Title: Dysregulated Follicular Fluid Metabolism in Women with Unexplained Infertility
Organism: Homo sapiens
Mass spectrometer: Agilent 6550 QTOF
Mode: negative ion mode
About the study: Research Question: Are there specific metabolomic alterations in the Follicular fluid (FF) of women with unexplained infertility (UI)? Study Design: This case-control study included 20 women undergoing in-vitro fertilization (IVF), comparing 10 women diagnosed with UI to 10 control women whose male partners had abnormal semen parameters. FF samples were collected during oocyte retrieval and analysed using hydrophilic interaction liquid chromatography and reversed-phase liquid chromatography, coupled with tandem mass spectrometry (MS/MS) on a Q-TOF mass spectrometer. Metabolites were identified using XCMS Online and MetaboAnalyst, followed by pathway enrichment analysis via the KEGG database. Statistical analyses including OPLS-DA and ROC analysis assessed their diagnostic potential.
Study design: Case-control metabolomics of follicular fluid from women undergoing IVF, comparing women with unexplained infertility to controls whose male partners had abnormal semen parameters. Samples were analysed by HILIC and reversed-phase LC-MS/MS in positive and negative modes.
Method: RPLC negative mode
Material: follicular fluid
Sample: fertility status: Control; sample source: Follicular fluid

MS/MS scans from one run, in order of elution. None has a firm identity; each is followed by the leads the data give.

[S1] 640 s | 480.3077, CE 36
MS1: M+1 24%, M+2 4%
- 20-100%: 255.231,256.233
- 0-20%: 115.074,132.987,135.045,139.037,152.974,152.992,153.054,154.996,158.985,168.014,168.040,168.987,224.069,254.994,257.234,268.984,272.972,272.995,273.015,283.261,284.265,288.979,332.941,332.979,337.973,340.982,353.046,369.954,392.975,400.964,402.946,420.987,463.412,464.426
Best ion formula, uncertain: C23H47NO7P-. (p = 0.57).
Ranked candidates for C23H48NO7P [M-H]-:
CCCCCCCCCCCCCCCC(=O)OCC(O)COP(=O)(O)OCCN(C)C: 0.19
CCCCCCCCCCCCCCCC(=O)OC(COCC)COP(=O)(O)OCCN: 0.07
not listed: 0.74
Annotated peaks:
255.231 = C16H31O2-

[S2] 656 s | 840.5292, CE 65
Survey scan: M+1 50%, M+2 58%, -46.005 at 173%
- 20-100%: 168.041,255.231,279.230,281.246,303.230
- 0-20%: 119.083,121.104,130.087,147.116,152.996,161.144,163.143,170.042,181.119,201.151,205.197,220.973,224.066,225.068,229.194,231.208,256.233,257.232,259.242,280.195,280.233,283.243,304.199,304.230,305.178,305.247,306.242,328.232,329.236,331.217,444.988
Best ion formula, uncertain: C45H79NO11P-. (p = 0.53).
Annotated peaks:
168.041 = C4H11NO4P-
229.194 = C17H25-
255.231 = C16H31O2-
259.242 = C19H31-
279.230 = C18H31O2-
281.246 = C18H33O2-
303.230 = C20H31O2-
305.247 = C20H33O2-

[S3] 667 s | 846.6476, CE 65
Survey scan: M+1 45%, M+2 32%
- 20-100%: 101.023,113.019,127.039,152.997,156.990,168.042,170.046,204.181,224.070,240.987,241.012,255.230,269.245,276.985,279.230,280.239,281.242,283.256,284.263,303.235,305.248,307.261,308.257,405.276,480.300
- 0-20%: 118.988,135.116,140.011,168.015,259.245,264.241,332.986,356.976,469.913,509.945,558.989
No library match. No formula scored well. By mass alone: 135.116 C10H15-, 101.023 C4H5O3-.

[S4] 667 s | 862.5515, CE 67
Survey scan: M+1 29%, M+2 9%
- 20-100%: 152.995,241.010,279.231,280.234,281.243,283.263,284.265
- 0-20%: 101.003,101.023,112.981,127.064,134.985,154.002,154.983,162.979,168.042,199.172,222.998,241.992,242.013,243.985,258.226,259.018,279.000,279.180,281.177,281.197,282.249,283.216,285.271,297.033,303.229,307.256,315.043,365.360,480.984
Tentatively the lipid PE 42:7 (C47H80NO8P, [M+HCOO]-). (p = 0.59).
Annotated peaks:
134.985 = C3H4O4P-
152.995 = C3H6O5P-
168.042 = C4H11NO4P-
241.010 = C6H10O8P-
243.985 = C4H7NO9P-
279.231 = C18H31O2-
283.263 = C18H35O2-

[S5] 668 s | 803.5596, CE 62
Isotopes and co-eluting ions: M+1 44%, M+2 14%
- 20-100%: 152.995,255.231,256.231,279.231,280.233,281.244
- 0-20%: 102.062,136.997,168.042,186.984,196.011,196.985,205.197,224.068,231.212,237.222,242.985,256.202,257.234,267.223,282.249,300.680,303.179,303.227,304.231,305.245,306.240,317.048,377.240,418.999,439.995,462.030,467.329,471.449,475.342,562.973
Likely the lipid PC 34:2 (C42H80NO8P, [M+HCOO]-). What was isolated is the M+1 isotope of that ion. (p = 0.88)

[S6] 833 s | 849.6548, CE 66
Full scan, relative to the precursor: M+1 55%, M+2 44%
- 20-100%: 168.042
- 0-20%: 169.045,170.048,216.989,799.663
Tentatively the lipid SM 42:1;O2 (C47H95N2O6P, [M+Cl]-). (p = 0.52)

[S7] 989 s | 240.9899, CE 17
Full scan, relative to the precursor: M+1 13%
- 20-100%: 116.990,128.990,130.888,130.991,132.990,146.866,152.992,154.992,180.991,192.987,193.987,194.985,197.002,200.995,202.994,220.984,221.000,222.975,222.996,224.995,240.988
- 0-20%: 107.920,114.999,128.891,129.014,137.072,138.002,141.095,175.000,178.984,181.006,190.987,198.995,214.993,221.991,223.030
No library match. No formula scored well. Losses from the precursor: HF to 220.984, CH2O2 to 194.985, CH4S to 192.987.

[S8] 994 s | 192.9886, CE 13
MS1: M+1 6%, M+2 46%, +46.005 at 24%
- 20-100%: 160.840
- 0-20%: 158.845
Likely inorganic or metal-containing ion. (p = 0.80)

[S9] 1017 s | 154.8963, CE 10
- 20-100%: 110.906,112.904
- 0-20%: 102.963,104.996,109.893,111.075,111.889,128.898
Likely inorganic or metal-containing ion. (p = 0.80)
